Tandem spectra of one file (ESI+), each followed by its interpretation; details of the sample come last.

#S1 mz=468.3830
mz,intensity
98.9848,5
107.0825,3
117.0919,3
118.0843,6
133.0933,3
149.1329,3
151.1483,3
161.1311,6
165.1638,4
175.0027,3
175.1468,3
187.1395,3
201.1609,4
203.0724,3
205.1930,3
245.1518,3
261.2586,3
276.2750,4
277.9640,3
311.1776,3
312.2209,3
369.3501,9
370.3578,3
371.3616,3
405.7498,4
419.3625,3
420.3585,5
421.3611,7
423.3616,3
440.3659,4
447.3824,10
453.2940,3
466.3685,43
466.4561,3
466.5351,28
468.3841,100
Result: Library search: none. No confident formula. By mass alone: 165.1638 C12H21+, 151.1483 C11H19+. Observed at 534 s.

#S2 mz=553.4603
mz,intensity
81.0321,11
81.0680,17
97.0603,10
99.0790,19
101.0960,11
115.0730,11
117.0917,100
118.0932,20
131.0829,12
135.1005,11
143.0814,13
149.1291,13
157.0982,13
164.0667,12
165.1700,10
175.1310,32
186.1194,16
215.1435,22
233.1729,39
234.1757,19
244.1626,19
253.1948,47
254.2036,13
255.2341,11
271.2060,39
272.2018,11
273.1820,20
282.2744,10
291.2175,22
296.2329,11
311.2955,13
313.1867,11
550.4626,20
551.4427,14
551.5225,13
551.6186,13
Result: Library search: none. No confident formula. By mass alone: 143.0814 C6H11N2O2+, 101.0960 C6H13O+. Observed at 529 s.

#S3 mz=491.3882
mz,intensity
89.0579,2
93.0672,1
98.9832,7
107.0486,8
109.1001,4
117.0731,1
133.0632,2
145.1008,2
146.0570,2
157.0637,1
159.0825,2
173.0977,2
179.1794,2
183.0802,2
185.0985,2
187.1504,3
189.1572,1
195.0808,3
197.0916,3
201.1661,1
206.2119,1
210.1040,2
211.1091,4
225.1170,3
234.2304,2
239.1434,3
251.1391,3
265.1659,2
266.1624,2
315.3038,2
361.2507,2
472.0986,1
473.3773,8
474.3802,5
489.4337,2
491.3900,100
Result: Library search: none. No confident formula. Neutral losses: H2O to 473.3773. By mass alone: 145.1008 C11H13+, 107.0486 C7H7O+. Observed at 546 s.

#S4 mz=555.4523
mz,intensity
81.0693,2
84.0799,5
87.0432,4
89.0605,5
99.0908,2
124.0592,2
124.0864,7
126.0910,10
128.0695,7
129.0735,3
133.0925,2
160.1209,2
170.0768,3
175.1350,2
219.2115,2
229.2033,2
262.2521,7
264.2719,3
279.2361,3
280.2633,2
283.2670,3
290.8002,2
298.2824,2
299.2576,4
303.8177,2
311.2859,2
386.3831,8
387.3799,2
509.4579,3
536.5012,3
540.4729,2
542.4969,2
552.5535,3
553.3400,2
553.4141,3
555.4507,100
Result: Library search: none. No confident formula. By mass alone: 126.0910 C7H12NO+, 124.0864 C6H10N3+, 81.0693 C6H9+. Observed at 547 s.

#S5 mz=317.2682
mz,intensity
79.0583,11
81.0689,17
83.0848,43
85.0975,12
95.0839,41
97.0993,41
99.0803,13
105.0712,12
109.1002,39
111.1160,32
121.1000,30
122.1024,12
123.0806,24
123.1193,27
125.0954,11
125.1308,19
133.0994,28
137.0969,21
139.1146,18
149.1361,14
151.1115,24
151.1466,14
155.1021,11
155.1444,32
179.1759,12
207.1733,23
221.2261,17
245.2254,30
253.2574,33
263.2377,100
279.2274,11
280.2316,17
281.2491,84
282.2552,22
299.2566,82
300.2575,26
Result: Ion formula C18H37O4+; adduct and structure open. This scan alone may not settle the call. Observed at 505 s.

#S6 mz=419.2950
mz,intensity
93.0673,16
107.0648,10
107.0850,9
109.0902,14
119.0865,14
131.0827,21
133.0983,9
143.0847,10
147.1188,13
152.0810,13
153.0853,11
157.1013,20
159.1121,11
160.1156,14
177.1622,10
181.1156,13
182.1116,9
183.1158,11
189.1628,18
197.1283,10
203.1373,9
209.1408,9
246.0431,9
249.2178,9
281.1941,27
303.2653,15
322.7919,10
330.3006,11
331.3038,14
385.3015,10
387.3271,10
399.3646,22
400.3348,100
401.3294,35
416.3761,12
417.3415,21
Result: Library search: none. No confident formula. By mass alone: 159.1121 C7H15N2O2+, 157.1013 C12H13+, 143.0847 C11H11+, 107.0850 C8H11+. Observed at 497 s.

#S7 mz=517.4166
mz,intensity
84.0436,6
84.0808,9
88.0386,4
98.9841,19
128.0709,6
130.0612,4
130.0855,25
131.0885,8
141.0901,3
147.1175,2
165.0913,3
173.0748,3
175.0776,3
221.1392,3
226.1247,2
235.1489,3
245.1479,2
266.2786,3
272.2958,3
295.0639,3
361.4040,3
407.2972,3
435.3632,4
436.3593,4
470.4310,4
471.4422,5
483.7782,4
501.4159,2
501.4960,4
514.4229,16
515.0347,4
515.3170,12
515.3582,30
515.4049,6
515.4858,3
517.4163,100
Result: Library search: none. No confident formula. By mass alone: 130.0855 C6H12NO2+, 88.0386 C3H6NO2+, 84.0808 C5H10N+. Often a marker: 84.0808 (lysine or pipecolate immonium); isomers are possible. Observed at 573 s.

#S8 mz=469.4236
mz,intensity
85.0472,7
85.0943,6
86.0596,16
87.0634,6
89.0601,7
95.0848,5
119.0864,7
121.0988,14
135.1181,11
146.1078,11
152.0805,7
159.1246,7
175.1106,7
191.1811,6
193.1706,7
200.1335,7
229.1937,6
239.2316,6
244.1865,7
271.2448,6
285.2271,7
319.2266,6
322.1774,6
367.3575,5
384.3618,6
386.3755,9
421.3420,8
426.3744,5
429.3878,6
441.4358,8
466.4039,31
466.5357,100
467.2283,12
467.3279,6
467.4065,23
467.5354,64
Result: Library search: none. No confident formula. By mass alone: 95.0848 C7H11+, 86.0596 C4H8NO+. Observed at 561 s.

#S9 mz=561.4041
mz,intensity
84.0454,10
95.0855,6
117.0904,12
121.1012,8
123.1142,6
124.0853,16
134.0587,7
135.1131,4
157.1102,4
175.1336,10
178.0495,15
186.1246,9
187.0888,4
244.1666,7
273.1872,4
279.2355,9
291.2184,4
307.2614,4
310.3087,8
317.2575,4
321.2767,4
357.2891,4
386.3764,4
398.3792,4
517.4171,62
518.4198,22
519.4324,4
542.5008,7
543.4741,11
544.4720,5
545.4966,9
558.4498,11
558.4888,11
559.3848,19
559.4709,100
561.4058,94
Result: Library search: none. No confident formula. By mass alone: 121.1012 C9H13+, 117.0904 C6H13O2+, 95.0855 C7H11+. Observed at 531 s.

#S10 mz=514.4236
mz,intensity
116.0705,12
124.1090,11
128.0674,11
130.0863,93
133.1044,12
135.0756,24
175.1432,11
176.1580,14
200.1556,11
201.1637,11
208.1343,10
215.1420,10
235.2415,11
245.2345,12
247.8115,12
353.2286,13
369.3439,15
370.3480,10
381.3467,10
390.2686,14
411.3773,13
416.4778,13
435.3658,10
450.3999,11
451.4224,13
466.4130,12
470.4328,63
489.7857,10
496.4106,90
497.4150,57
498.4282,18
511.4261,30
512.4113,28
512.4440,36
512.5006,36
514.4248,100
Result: Best ion formula, uncertain: C33H56NO3+. This scan alone may not settle the call. Observed at 598 s.

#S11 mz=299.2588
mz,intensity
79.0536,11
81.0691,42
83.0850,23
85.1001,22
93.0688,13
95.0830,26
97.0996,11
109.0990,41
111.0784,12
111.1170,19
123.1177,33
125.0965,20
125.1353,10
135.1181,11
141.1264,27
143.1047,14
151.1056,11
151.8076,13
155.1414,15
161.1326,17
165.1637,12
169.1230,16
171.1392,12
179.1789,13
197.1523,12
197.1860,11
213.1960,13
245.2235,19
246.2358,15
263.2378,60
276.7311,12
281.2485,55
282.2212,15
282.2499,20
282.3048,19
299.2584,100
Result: Best ion formula, uncertain: C18H35O3+. Observed at 516 s.

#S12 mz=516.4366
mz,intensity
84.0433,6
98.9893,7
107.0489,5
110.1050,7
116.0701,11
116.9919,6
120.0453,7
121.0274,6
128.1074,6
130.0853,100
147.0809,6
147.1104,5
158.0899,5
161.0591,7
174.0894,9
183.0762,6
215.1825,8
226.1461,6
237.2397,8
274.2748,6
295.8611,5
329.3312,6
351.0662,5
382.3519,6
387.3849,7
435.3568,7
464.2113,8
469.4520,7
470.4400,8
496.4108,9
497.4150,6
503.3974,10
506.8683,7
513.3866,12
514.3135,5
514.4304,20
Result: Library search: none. No confident formula. By mass alone: 116.0701 C5H10NO2+, 107.0489 C7H7O+. Observed at 601 s.

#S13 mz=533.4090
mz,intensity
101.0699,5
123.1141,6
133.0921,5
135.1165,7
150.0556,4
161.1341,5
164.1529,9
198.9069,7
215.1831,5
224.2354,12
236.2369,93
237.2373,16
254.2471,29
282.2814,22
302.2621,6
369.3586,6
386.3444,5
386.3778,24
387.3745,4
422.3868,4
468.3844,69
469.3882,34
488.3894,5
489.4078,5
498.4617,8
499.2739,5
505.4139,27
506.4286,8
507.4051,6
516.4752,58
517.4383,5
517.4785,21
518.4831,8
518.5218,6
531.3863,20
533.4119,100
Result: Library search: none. No confident formula. Neutral losses: CO to 505.4139. By mass alone: 135.1165 C10H15+. Observed at 536 s.

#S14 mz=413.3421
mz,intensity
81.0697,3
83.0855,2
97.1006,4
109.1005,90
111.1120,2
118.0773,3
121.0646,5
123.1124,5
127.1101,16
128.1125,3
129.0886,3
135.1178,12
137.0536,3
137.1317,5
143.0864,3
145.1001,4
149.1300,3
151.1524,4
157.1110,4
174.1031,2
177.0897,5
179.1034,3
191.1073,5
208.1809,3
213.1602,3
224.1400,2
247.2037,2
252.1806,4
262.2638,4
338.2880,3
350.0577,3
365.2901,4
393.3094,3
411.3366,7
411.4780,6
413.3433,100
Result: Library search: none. Candidate ion formulas, none certain: C28H45O2+ 0.45. By mass alone: 137.1317 C10H17+, 121.0646 C8H9O+, 109.1005 C8H13+. Observed at 500 s.

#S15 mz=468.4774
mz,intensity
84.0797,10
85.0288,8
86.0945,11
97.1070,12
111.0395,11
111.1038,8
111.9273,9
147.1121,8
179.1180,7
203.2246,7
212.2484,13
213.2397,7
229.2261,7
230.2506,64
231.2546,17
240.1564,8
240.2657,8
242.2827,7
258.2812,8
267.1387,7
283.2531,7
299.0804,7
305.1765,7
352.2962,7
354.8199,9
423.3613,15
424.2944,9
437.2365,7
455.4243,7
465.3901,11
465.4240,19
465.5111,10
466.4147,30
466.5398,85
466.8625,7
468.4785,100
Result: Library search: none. No confident formula. By mass alone: 147.1121 C6H15N2O2+, 85.0288 C4H5O2+. Observed at 605 s.

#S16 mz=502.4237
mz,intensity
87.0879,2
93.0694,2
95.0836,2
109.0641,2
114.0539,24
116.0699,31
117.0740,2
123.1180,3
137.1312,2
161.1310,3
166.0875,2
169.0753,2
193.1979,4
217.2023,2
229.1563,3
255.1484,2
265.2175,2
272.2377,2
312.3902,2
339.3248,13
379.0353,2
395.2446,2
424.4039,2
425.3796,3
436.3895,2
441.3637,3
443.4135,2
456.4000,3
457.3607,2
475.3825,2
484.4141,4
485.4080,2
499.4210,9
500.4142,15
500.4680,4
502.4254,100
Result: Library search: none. No confident formula. By mass alone: 116.0699 C5H10NO2+, 109.0641 C7H9O+, 93.0694 C7H9+. Observed at 522 s.

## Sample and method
Sample origin: Homo sapiens
Instrument: maXis
Study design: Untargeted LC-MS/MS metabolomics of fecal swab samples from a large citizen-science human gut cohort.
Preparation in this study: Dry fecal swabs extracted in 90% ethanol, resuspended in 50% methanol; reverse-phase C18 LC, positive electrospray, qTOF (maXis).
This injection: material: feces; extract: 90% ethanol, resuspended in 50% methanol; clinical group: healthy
Data set: AmericanGut3K dataset
